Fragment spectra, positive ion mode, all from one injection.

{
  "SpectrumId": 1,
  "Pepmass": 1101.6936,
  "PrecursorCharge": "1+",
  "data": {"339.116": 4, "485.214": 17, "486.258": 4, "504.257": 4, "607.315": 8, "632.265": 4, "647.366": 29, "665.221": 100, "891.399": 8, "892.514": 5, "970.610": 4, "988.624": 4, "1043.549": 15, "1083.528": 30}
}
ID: [M+H]+ of C60H92N8O11; a weak lead is Aureobasidin A, CCC(C)C1NC(=O)C2CCCN2C(=O)C(Cc2ccccc2)N(C)C(=O)C(Cc2ccccc2)NC(=O)C(C(C)C)N(C)C(=O)C(C(C)CC)OC(=O)C(C(C)(C)O)N(C)C(=O)C(CC(C)C)NC(=O)C(C(C)C)N(C)C1=O or something close to it. A better scan would help confirm this. (p = 0.52). Elutes at 902 s. Collision energy 35.
Ranked candidates for C60H92N8O11 [M+H]+: Aureobasidin A, CCC(C)C1NC(=O)C2CCCN2C(=O)C(Cc2ccccc2)N(C)C(=O)C(Cc2ccccc2)NC(=O)C(C(C)C)N(C)C(=O)C(C(C)CC)OC(=O)C(C(C)(C)O)N(C)C(=O)C(CC(C)C)NC(=O)C(C(C)C)N(C)C1=O (0.52) | CCC(C)C1OC(=O)C(C(C)(C)O)N(C)C(=O)C(CC(C)C)NC(=O)C(C(C)C)N(C)C(=O)C(CC(C)C)NC(=O)C2CCCN2C(=O)C(Cc2ccccc2)N(C)C(=O)C(Cc2ccccc2)NC(=O)C(C(C)C)N(C)C1=O (0.06) | CCC(C)C1NC(=O)C2CCCN2C(=O)C(Cc2ccccc2)N(C)C(=O)C(Cc2ccccc2)NC(=O)C(C(C)C)N(C)C(=O)C(C(C)CC)OC(=O)C(C(O)CC)N(C)C(=O)C(CC(C)C)NC(=O)C(C(C)C)N(C)C1=O (0.03) | other (0.39)
Peak assignments: 665.221 C31H33N6O11+

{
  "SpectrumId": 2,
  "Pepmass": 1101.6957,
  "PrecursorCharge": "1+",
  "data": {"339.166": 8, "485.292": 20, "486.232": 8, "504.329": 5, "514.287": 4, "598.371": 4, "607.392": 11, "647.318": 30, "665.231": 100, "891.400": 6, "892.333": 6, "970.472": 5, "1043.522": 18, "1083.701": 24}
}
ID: [M+H]+ of C60H92N8O11; a weak lead is Aureobasidin A, CCC(C)C1NC(=O)C2CCCN2C(=O)C(Cc2ccccc2)N(C)C(=O)C(Cc2ccccc2)NC(=O)C(C(C)C)N(C)C(=O)C(C(C)CC)OC(=O)C(C(C)(C)O)N(C)C(=O)C(CC(C)C)NC(=O)C(C(C)C)N(C)C1=O or something close to it. A better scan would help confirm this. (p = 0.52). Elutes at 904 s. Collision energy 35.
Ranked candidates for C60H92N8O11 [M+H]+: Aureobasidin A, CCC(C)C1NC(=O)C2CCCN2C(=O)C(Cc2ccccc2)N(C)C(=O)C(Cc2ccccc2)NC(=O)C(C(C)C)N(C)C(=O)C(C(C)CC)OC(=O)C(C(C)(C)O)N(C)C(=O)C(CC(C)C)NC(=O)C(C(C)C)N(C)C1=O (0.52) | CCC(C)C1OC(=O)C(C(C)(C)O)N(C)C(=O)C(CC(C)C)NC(=O)C(C(C)C)N(C)C(=O)C(CC(C)C)NC(=O)C2CCCN2C(=O)C(Cc2ccccc2)N(C)C(=O)C(Cc2ccccc2)NC(=O)C(C(C)C)N(C)C1=O (0.03) | other (0.45)
Peak assignments: 665.231 C30H33N8O10+

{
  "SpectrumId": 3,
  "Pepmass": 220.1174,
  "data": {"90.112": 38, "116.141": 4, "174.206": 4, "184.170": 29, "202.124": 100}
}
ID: Ion formula C9H18NO5+; adduct and structure open. A better scan would help confirm this. Some main peaks are unassigned, so the spectrum may be mixed. Elutes at 904 s. Collision energy 35.

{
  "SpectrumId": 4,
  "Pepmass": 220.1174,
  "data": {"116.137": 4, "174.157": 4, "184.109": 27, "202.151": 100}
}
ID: Ion formula C9H18NO5+; adduct and structure open. A better scan would help confirm this. Some main peaks are unassigned, so the spectrum may be mixed. Elutes at 906 s. Collision energy 35.

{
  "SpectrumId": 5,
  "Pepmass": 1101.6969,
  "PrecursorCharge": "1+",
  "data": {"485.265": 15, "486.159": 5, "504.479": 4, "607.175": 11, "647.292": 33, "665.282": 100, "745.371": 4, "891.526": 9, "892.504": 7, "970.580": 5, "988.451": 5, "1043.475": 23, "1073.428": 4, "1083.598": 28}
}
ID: [M+H]+ of C60H92N8O11; a weak lead is Aureobasidin A, CCC(C)C1NC(=O)C2CCCN2C(=O)C(Cc2ccccc2)N(C)C(=O)C(Cc2ccccc2)NC(=O)C(C(C)C)N(C)C(=O)C(C(C)CC)OC(=O)C(C(C)(C)O)N(C)C(=O)C(CC(C)C)NC(=O)C(C(C)C)N(C)C1=O or something close to it. A better scan would help confirm this. (p = 0.52). Elutes at 906 s. Collision energy 35.
Ranked candidates for C60H92N8O11 [M+H]+: Aureobasidin A, CCC(C)C1NC(=O)C2CCCN2C(=O)C(Cc2ccccc2)N(C)C(=O)C(Cc2ccccc2)NC(=O)C(C(C)C)N(C)C(=O)C(C(C)CC)OC(=O)C(C(C)(C)O)N(C)C(=O)C(CC(C)C)NC(=O)C(C(C)C)N(C)C1=O (0.52) | CCC(C)C1OC(=O)C(C(C)(C)O)N(C)C(=O)C(CC(C)C)NC(=O)C(C(C)C)N(C)C(=O)C(CC(C)C)NC(=O)C2CCCN2C(=O)C(Cc2ccccc2)N(C)C(=O)C(Cc2ccccc2)NC(=O)C(C(C)C)N(C)C1=O (0.03) | other (0.45)
Peak assignments: 892.504 C48H70N5O11+ | 665.282 C34H41N4O10+ | 607.175 C28H27N6O10+

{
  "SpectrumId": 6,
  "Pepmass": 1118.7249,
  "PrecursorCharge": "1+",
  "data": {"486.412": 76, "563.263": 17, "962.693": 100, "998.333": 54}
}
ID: Best ion formula, uncertain: C60H96N9O11+. Another ion of the same compound would help confirm this. (p = 0.70). Elutes at 907 s. Collision energy 35.

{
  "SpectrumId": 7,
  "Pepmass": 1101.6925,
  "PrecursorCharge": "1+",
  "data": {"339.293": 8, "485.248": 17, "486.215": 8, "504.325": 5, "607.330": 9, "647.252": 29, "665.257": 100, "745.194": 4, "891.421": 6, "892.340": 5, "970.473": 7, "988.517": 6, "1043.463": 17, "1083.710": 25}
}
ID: [M+H]+ of C60H92N8O11; a weak lead is Aureobasidin A, CCC(C)C1NC(=O)C2CCCN2C(=O)C(Cc2ccccc2)N(C)C(=O)C(Cc2ccccc2)NC(=O)C(C(C)C)N(C)C(=O)C(C(C)CC)OC(=O)C(C(C)(C)O)N(C)C(=O)C(CC(C)C)NC(=O)C(C(C)C)N(C)C1=O or something close to it. (p = 0.62). Elutes at 908 s. Collision energy 35.
Ranked candidates for C60H92N8O11 [M+H]+: Aureobasidin A, CCC(C)C1NC(=O)C2CCCN2C(=O)C(Cc2ccccc2)N(C)C(=O)C(Cc2ccccc2)NC(=O)C(C(C)C)N(C)C(=O)C(C(C)CC)OC(=O)C(C(C)(C)O)N(C)C(=O)C(CC(C)C)NC(=O)C(C(C)C)N(C)C1=O (0.62) | other (0.38)
Peak assignments: 665.257 C32H37N6O10+

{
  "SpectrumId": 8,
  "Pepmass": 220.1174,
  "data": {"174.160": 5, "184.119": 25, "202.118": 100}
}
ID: Ion formula C9H18NO5+; adduct and structure open. A better scan would help confirm this. Some main peaks are unassigned, so the spectrum may be mixed. Elutes at 909 s. Collision energy 35.

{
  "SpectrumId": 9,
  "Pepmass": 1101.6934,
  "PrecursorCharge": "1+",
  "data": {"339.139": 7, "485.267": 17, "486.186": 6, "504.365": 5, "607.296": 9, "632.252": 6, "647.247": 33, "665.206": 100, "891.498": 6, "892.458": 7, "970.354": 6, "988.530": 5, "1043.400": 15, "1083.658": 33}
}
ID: [M+H]+ of C60H92N8O11; a weak lead is Aureobasidin A, CCC(C)C1NC(=O)C2CCCN2C(=O)C(Cc2ccccc2)N(C)C(=O)C(Cc2ccccc2)NC(=O)C(C(C)C)N(C)C(=O)C(C(C)CC)OC(=O)C(C(C)(C)O)N(C)C(=O)C(CC(C)C)NC(=O)C(C(C)C)N(C)C1=O or something close to it. A better scan would help confirm this. (p = 0.53). Elutes at 910 s. Collision energy 35.
Ranked candidates for C60H92N8O11 [M+H]+: Aureobasidin A, CCC(C)C1NC(=O)C2CCCN2C(=O)C(Cc2ccccc2)N(C)C(=O)C(Cc2ccccc2)NC(=O)C(C(C)C)N(C)C(=O)C(C(C)CC)OC(=O)C(C(C)(C)O)N(C)C(=O)C(CC(C)C)NC(=O)C(C(C)C)N(C)C1=O (0.53) | CCC(C)C1OC(=O)C(C(C)(C)O)N(C)C(=O)C(CC(C)C)NC(=O)C(C(C)C)N(C)C(=O)C(CC(C)C)NC(=O)C2CCCN2C(=O)C(Cc2ccccc2)N(C)C(=O)C(Cc2ccccc2)NC(=O)C(C(C)C)N(C)C1=O (0.10) | CCC(C)C1N=C(O)C2CCCN2C(=O)C(C(O)c2ccccc2)N(C)C(=O)C(Cc2ccccc2)N=C(O)C(C(C)C)N(C)C(=O)C(C(C)CC)OC(=O)C(C(C)C)N(C)C(=O)C(CC(C)C)N=C(O)C(C(C)C)N(C)C1=O (0.05) | CCC(C)C1NC(=O)C2CCCN2C(=O)C(Cc2ccccc2)N(C)C(=O)C(Cc2ccccc2)NC(=O)C(C(C)C)N(C)C(=O)C(C(C)CC)OC(=O)C(C(O)CC)N(C)C(=O)C(CC(C)C)NC(=O)C(C(C)C)N(C)C1=O (0.03) | other (0.29)
Peak assignments: 891.498 C46H67N8O10+

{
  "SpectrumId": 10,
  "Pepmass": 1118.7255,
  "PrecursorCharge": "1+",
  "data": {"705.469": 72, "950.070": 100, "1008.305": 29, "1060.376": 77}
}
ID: Best ion formula, uncertain: C60H96N9O11+. Another ion of the same compound would help confirm this. Some main peaks are unassigned, so the spectrum may be mixed. Elutes at 912 s. Collision energy 35.

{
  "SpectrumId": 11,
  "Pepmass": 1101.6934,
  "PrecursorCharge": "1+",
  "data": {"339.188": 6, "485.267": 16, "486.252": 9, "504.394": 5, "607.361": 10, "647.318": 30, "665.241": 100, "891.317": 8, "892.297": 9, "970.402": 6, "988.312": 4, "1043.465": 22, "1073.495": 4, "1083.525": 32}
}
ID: [M+H]+ of C60H92N8O11; a weak lead is Aureobasidin A, CCC(C)C1NC(=O)C2CCCN2C(=O)C(Cc2ccccc2)N(C)C(=O)C(Cc2ccccc2)NC(=O)C(C(C)C)N(C)C(=O)C(C(C)CC)OC(=O)C(C(C)(C)O)N(C)C(=O)C(CC(C)C)NC(=O)C(C(C)C)N(C)C1=O or something close to it. A better scan would help confirm this. (p = 0.52). Elutes at 912 s. Collision energy 35.
Ranked candidates for C60H92N8O11 [M+H]+: Aureobasidin A, CCC(C)C1NC(=O)C2CCCN2C(=O)C(Cc2ccccc2)N(C)C(=O)C(Cc2ccccc2)NC(=O)C(C(C)C)N(C)C(=O)C(C(C)CC)OC(=O)C(C(C)(C)O)N(C)C(=O)C(CC(C)C)NC(=O)C(C(C)C)N(C)C1=O (0.52) | CCC(C)C1OC(=O)C(C(C)(C)O)N(C)C(=O)C(CC(C)C)NC(=O)C(C(C)C)N(C)C(=O)C(CC(C)C)NC(=O)C2CCCN2C(=O)C(Cc2ccccc2)N(C)C(=O)C(Cc2ccccc2)NC(=O)C(C(C)C)N(C)C1=O (0.03) | other (0.45)
Peak assignments: 665.241 C33H37N4O11+

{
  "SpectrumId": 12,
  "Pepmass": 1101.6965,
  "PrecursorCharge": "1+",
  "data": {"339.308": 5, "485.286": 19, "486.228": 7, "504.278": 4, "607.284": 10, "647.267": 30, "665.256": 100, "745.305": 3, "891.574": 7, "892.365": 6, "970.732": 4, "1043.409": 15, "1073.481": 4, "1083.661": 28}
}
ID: Best ion formula, uncertain: C60H93N8O11+. (p = 0.52). Elutes at 916 s. Collision energy 35.
Peak assignments: 665.256 C32H37N6O10+

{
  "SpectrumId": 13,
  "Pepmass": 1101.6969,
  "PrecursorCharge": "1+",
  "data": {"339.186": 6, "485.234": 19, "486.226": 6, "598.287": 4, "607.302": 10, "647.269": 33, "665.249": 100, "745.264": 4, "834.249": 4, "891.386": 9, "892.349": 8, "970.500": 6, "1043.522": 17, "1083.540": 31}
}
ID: [M+H]+ of C60H92N8O11; a weak lead is Aureobasidin A, CCC(C)C1NC(=O)C2CCCN2C(=O)C(Cc2ccccc2)N(C)C(=O)C(Cc2ccccc2)NC(=O)C(C(C)C)N(C)C(=O)C(C(C)CC)OC(=O)C(C(C)(C)O)N(C)C(=O)C(CC(C)C)NC(=O)C(C(C)C)N(C)C1=O or something close to it. A better scan would help confirm this. (p = 0.52). Elutes at 917 s. Collision energy 35.
Ranked candidates for C60H92N8O11 [M+H]+: Aureobasidin A, CCC(C)C1NC(=O)C2CCCN2C(=O)C(Cc2ccccc2)N(C)C(=O)C(Cc2ccccc2)NC(=O)C(C(C)C)N(C)C(=O)C(C(C)CC)OC(=O)C(C(C)(C)O)N(C)C(=O)C(CC(C)C)NC(=O)C(C(C)C)N(C)C1=O (0.52) | CCC(C)C1OC(=O)C(C(C)(C)O)N(C)C(=O)C(CC(C)C)NC(=O)C(C(C)C)N(C)C(=O)C(CC(C)C)NC(=O)C2CCCN2C(=O)C(Cc2ccccc2)N(C)C(=O)C(Cc2ccccc2)NC(=O)C(C(C)C)N(C)C1=O (0.03) | other (0.45)
Peak assignments: 665.249 C33H37N4O11+

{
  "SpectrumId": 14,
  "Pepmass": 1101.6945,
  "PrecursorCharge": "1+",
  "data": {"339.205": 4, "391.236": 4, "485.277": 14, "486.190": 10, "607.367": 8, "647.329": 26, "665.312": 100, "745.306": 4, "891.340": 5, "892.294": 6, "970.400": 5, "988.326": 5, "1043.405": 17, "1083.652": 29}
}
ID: [M+H]+ of C60H92N8O11; a weak lead is Aureobasidin A, CCC(C)C1NC(=O)C2CCCN2C(=O)C(Cc2ccccc2)N(C)C(=O)C(Cc2ccccc2)NC(=O)C(C(C)C)N(C)C(=O)C(C(C)CC)OC(=O)C(C(C)(C)O)N(C)C(=O)C(CC(C)C)NC(=O)C(C(C)C)N(C)C1=O or something close to it. Class: Peptidomimetics. A better scan would help confirm this. (p = 0.53). Elutes at 919 s. Collision energy 35.
Ranked candidates for C60H92N8O11 [M+H]+: Aureobasidin A, CCC(C)C1NC(=O)C2CCCN2C(=O)C(Cc2ccccc2)N(C)C(=O)C(Cc2ccccc2)NC(=O)C(C(C)C)N(C)C(=O)C(C(C)CC)OC(=O)C(C(C)(C)O)N(C)C(=O)C(CC(C)C)NC(=O)C(C(C)C)N(C)C1=O (0.53) | CCC(C)C1OC(=O)C(C(C)(C)O)N(C)C(=O)C(CC(C)C)NC(=O)C(C(C)C)N(C)C(=O)C(CC(C)C)NC(=O)C2CCCN2C(=O)C(Cc2ccccc2)N(C)C(=O)C(Cc2ccccc2)NC(=O)C(C(C)C)N(C)C1=O (0.10) | CCC(C)C1N=C(O)C2CCCN2C(=O)C(C(O)c2ccccc2)N(C)C(=O)C(Cc2ccccc2)N=C(O)C(C(C)C)N(C)C(=O)C(C(C)CC)OC(=O)C(C(C)C)N(C)C(=O)C(CC(C)C)N=C(O)C(C(C)C)N(C)C1=O (0.05) | CCC(C)C1NC(=O)C2CCCN2C(=O)C(Cc2ccccc2)N(C)C(=O)C(Cc2ccccc2)NC(=O)C(C(C)C)N(C)C(=O)C(C(C)CC)OC(=O)C(C(O)CC)N(C)C(=O)C(CC(C)C)NC(=O)C(C(C)C)N(C)C1=O (0.03) | other (0.29)

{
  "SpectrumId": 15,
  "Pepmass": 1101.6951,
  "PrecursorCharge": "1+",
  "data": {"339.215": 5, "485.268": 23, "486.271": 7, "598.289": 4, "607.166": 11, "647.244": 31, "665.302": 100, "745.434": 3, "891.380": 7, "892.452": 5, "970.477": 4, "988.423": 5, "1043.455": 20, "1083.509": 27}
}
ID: [M+H]+ of C60H92N8O11; a weak lead is Aureobasidin A, CCC(C)C1NC(=O)C2CCCN2C(=O)C(Cc2ccccc2)N(C)C(=O)C(Cc2ccccc2)NC(=O)C(C(C)C)N(C)C(=O)C(C(C)CC)OC(=O)C(C(C)(C)O)N(C)C(=O)C(CC(C)C)NC(=O)C(C(C)C)N(C)C1=O or something close to it. A better scan would help confirm this. (p = 0.53). Elutes at 921 s. Collision energy 35.
Ranked candidates for C60H92N8O11 [M+H]+: Aureobasidin A, CCC(C)C1NC(=O)C2CCCN2C(=O)C(Cc2ccccc2)N(C)C(=O)C(Cc2ccccc2)NC(=O)C(C(C)C)N(C)C(=O)C(C(C)CC)OC(=O)C(C(C)(C)O)N(C)C(=O)C(CC(C)C)NC(=O)C(C(C)C)N(C)C1=O (0.53) | CCC(C)C1OC(=O)C(C(C)(C)O)N(C)C(=O)C(CC(C)C)NC(=O)C(C(C)C)N(C)C(=O)C(CC(C)C)NC(=O)C2CCCN2C(=O)C(Cc2ccccc2)N(C)C(=O)C(Cc2ccccc2)NC(=O)C(C(C)C)N(C)C1=O (0.10) | CCC(C)C1N=C(O)C2CCCN2C(=O)C(C(O)c2ccccc2)N(C)C(=O)C(Cc2ccccc2)N=C(O)C(C(C)C)N(C)C(=O)C(C(C)CC)OC(=O)C(C(C)C)N(C)C(=O)C(CC(C)C)N=C(O)C(C(C)C)N(C)C1=O (0.05) | CCC(C)C1NC(=O)C2CCCN2C(=O)C(Cc2ccccc2)N(C)C(=O)C(Cc2ccccc2)NC(=O)C(C(C)C)N(C)C(=O)C(C(C)CC)OC(=O)C(C(O)CC)N(C)C(=O)C(CC(C)C)NC(=O)C(C(C)C)N(C)C1=O (0.03) | other (0.29)
Peak assignments: 607.166 C29H27N4O11+

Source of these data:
Species named by the depositors: Brassica oleracea var. capitata
Acquired on: LTQ-FT (Thermo Fisher Scientific)
Run details: cultivar: Satsuki Jouou; organism: Brassica oleracea var. capitata; tissue: leaf
Dataset: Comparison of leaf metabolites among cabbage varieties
